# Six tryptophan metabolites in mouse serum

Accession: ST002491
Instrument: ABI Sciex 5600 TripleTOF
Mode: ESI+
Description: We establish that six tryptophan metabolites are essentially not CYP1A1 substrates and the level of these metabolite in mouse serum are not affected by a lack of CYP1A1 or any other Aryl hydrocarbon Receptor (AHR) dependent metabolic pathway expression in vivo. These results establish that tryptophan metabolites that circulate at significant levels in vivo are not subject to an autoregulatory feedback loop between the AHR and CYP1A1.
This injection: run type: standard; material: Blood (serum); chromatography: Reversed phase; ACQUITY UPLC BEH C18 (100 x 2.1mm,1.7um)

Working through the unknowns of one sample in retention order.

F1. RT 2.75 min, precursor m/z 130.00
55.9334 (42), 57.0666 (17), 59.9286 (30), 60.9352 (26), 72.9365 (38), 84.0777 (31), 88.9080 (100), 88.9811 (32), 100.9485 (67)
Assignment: Reads as inorganic or metal-containing ion.

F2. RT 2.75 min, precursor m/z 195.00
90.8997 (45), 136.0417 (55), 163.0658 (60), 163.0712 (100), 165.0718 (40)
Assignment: Reads as inorganic or metal-containing ion. This scan alone may not settle the call.

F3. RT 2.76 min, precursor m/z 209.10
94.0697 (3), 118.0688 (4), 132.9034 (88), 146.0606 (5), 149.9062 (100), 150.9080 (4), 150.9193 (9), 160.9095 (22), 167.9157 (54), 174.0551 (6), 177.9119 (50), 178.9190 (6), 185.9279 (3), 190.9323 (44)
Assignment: Reads as inorganic or metal-containing ion.

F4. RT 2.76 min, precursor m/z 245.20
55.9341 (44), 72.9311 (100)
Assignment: Reads as inorganic or metal-containing ion. This scan alone may not settle the call.

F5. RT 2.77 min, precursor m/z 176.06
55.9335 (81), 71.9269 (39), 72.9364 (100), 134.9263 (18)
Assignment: Reads as inorganic or metal-containing ion. This scan alone may not settle the call.

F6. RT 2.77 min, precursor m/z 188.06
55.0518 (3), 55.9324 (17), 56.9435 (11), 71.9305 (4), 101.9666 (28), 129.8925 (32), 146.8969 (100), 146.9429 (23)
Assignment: Reads as inorganic or metal-containing ion. This scan alone may not settle the call.

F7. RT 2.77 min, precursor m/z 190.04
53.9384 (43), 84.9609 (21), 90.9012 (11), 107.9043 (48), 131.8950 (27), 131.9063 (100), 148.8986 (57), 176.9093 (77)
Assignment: Reads as inorganic or metal-containing ion. This scan alone may not settle the call.

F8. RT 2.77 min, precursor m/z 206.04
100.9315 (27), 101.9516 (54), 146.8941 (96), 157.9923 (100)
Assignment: Reads as inorganic or metal-containing ion.

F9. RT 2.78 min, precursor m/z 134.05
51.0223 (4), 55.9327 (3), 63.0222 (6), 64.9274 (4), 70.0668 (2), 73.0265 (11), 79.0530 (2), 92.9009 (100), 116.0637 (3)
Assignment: Reads as inorganic or metal-containing ion.

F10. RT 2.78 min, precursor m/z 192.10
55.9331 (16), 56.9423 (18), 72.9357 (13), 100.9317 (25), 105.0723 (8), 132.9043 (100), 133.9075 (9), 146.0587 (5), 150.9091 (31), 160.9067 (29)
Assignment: Reads as inorganic or metal-containing ion.

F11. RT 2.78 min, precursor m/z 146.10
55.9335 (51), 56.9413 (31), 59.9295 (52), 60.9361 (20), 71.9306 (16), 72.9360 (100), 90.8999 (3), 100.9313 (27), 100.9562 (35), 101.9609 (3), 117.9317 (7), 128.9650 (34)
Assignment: Reads as inorganic or metal-containing ion.

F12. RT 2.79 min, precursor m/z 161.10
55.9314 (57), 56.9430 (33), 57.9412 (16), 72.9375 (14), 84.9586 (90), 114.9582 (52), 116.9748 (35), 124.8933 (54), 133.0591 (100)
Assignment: Reads as inorganic or metal-containing ion. This scan alone may not settle the call.

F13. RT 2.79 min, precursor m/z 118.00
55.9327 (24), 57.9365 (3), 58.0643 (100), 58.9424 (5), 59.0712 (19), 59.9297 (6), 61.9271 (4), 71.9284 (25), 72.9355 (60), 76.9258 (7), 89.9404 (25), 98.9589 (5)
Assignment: Reads as inorganic or metal-containing ion.

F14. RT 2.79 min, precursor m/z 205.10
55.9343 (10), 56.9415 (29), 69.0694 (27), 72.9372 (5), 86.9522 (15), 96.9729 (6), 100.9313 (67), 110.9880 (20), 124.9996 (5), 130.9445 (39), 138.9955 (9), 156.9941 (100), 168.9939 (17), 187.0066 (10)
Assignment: Reads as inorganic or metal-containing ion. This scan alone may not settle the call.

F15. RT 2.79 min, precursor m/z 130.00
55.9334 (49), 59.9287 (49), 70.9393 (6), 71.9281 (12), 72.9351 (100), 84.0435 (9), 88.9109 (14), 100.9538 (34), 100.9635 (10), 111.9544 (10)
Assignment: Reads as inorganic or metal-containing ion.

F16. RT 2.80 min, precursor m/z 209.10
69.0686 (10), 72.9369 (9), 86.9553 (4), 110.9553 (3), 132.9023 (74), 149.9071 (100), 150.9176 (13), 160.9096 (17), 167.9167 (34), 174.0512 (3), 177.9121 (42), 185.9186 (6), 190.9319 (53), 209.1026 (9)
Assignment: Reads as inorganic or metal-containing ion.

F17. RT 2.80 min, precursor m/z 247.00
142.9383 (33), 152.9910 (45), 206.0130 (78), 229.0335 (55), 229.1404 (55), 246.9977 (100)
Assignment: Reads as inorganic or metal-containing ion. This scan alone may not settle the call.

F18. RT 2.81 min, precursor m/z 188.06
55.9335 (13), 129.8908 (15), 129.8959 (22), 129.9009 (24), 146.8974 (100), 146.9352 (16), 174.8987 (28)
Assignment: Reads as inorganic or metal-containing ion.

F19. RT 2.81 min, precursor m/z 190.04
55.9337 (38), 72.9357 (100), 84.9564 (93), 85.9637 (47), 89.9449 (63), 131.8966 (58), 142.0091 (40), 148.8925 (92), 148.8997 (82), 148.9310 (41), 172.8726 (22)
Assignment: Reads as inorganic or metal-containing ion. This scan alone may not settle the call.

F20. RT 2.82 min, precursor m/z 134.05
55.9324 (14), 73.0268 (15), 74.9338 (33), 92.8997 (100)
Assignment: Reads as inorganic or metal-containing ion. This scan alone may not settle the call.

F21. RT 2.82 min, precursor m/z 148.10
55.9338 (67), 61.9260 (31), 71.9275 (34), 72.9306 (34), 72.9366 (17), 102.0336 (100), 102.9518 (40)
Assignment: Reads as inorganic or metal-containing ion. This scan alone may not settle the call.

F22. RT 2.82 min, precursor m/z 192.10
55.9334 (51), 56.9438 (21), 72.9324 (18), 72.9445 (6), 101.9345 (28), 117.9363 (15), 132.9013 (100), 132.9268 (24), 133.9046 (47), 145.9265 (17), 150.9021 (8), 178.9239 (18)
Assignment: Reads as inorganic or metal-containing ion. The spectrum may be mixed.

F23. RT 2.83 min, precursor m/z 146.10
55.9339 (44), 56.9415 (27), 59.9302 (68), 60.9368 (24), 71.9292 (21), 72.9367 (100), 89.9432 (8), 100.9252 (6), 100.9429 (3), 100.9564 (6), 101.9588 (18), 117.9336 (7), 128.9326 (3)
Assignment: Reads as inorganic or metal-containing ion.

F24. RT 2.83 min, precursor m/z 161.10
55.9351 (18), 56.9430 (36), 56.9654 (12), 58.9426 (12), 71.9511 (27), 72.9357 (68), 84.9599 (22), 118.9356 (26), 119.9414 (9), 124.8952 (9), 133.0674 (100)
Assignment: Reads as inorganic or metal-containing ion. This scan alone may not settle the call.

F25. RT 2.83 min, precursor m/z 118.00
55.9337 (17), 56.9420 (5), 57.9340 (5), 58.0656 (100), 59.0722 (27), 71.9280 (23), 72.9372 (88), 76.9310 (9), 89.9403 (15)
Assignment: Reads as inorganic or metal-containing ion.

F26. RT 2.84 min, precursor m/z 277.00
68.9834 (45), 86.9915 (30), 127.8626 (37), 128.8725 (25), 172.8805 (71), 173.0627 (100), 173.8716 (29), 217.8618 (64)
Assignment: Reads as inorganic or metal-containing ion. This scan alone may not settle the call.

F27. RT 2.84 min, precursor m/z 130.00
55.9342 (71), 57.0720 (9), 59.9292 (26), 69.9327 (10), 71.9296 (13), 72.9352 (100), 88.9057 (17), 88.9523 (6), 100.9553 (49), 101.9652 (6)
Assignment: Reads as inorganic or metal-containing ion.

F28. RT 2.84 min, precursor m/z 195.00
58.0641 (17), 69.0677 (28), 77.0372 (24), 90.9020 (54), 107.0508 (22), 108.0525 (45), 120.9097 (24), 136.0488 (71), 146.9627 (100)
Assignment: Reads as inorganic or metal-containing ion.

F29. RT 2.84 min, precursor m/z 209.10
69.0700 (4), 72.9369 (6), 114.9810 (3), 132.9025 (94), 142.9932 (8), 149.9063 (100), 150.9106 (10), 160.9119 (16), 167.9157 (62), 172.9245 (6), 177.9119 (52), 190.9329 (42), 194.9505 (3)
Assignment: Reads as inorganic or metal-containing ion.
